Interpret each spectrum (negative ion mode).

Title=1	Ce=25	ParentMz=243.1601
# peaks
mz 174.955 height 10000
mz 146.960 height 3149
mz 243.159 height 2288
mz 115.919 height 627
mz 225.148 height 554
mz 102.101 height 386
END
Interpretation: Tentative composition C13H23O4-. Some main peaks are unassigned, so the spectrum may be mixed. The spectrum may be mixed. RT = 1357 s

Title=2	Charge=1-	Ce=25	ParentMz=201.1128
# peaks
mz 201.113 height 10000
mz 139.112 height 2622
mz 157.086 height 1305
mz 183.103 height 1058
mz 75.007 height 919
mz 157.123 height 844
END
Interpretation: Tentatively Sebacic acid, O=C(O)CCCCCCCCC(=O)O (C10H18O4, [M-H]-). (p = 0.54). RT = 1358 s.
Assigned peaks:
- 201.113 = precursor
- 183.103 = C10H15O3- (H2O lost)
- 157.123 = C9H17O2- (CO2 lost)
- 139.112 = C9H15O- (CH2O3 lost)
Candidates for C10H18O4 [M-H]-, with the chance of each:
- Sebacic acid, O=C(O)CCCCCCCCC(=O)O, p=0.54
- something else, p=0.46

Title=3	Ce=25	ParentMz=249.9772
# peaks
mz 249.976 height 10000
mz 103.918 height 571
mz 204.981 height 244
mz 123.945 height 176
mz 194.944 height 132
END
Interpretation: Reads as inorganic or metal-containing ion. This scan alone may not settle the call. (p = 0.78). RT = 1358 s

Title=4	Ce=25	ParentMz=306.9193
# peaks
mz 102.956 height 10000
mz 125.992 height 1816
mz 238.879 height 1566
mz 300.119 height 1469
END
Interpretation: Reads as inorganic or metal-containing ion. (p = 0.65). RT = 1358 s

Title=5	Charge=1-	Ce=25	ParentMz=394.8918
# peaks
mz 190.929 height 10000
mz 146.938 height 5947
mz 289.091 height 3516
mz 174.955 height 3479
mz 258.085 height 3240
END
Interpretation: Reads as inorganic or metal-containing ion. (p = 0.65). RT = 1359 s

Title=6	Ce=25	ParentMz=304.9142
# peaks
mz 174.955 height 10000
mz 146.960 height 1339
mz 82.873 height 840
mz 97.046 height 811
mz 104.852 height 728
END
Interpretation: Reads as inorganic or metal-containing ion. (p = 0.65). RT = 1359 s

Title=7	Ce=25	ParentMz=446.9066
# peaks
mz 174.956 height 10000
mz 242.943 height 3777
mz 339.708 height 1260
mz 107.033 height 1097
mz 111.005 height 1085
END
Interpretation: Reads as inorganic or metal-containing ion. (p = 0.65). RT = 1359 s

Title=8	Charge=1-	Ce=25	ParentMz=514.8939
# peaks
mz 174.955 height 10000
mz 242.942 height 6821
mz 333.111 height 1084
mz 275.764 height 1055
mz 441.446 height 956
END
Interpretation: Reads as inorganic or metal-containing ion. (p = 0.65). RT = 1360 s

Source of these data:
Instrument: Thermo Q Exactive Orbitrap
Study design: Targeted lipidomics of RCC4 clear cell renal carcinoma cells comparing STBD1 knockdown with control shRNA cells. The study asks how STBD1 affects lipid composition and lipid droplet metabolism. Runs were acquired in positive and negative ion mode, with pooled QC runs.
Sample: run type: pooled QC; method: negative ion mode; chromatography: Reversed phase; ACQUITY UPLC CSH C18 (150 x 2.1mm,1.7um); material: Renal cancer cells (RCC4)
Data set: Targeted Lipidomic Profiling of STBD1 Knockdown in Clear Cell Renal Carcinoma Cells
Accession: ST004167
